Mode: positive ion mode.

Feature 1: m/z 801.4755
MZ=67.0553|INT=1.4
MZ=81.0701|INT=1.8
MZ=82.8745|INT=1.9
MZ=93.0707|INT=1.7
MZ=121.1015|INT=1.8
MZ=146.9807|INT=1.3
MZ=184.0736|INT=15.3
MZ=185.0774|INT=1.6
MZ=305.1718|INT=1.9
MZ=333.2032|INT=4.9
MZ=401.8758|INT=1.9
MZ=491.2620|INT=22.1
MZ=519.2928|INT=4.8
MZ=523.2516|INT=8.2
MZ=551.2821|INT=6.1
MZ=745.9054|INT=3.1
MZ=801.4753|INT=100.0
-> Small ions: 121.1015 C9H13+, 81.0701 C6H9+. RT = 7.4 min

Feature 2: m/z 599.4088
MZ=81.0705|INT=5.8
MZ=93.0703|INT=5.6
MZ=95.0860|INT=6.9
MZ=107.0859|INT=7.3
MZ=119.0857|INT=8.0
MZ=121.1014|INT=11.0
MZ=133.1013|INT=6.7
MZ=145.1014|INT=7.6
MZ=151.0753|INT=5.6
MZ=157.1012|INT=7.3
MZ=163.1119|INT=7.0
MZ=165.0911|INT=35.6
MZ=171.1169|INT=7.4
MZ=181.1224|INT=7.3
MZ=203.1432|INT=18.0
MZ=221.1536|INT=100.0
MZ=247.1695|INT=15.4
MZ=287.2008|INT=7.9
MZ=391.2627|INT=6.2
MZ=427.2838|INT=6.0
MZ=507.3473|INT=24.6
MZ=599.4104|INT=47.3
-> Tentative composition C40H55O4+. RT = 7.4 min.
Peak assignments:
- 81.0705 C6H9+
- 93.0703 C7H9+
- 95.0860 C7H11+
- 107.0859 C8H11+
- 119.0857 C9H11+
- 121.1014 C9H13+
- 133.1013 C10H13+
- 145.1014 C11H13+
- 151.0753 C9H11O2+
- 157.1012 C12H13+
- 163.1119 C11H15O+
- 165.0911 C10H13O2+
- 171.1169 C13H15+
- 181.1224 C11H17O2+
- 203.1432 C14H19O+
- 221.1536 C14H21O2+
- 247.1695 C16H23O2+
- 287.2008 C19H27O2+
- 391.2627 C27H35O2+
- 427.2838 C27H39O4+
- 507.3473 C33H47O4+
- 599.4104 precursor

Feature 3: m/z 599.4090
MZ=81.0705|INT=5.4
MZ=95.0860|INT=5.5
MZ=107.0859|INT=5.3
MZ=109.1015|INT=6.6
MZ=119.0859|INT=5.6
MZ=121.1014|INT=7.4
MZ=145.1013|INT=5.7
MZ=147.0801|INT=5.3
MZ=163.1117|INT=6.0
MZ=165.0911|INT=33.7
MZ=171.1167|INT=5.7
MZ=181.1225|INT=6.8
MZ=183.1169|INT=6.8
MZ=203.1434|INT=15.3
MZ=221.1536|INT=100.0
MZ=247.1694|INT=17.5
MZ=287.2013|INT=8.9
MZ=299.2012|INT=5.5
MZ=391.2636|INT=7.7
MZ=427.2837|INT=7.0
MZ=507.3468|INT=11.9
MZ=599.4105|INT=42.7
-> Tentative composition C40H55O4+. RT = 7.4 min.
Peak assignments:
- 81.0705 C6H9+
- 95.0860 C7H11+
- 107.0859 C8H11+
- 109.1015 C8H13+
- 119.0859 C9H11+
- 121.1014 C9H13+
- 145.1013 C11H13+
- 147.0801 C10H11O+
- 163.1117 C11H15O+
- 165.0911 C10H13O2+
- 171.1167 C13H15+
- 181.1225 C11H17O2+
- 183.1169 C14H15+
- 203.1434 C14H19O+
- 221.1536 C14H21O2+
- 247.1694 C16H23O2+
- 287.2013 C19H27O2+
- 299.2012 C20H27O2+
- 391.2636 C27H35O2+
- 427.2837 C27H39O4+
- 507.3468 C33H47O4+
- 599.4105 precursor

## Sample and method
Organism listed for the study: Viridiplantae
Instrument: Orbitrap Fusion
Study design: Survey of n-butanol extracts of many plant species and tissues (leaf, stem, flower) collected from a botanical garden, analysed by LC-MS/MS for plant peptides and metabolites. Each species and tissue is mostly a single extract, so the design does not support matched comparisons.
Setting: botanical garden, adult live plants
Title: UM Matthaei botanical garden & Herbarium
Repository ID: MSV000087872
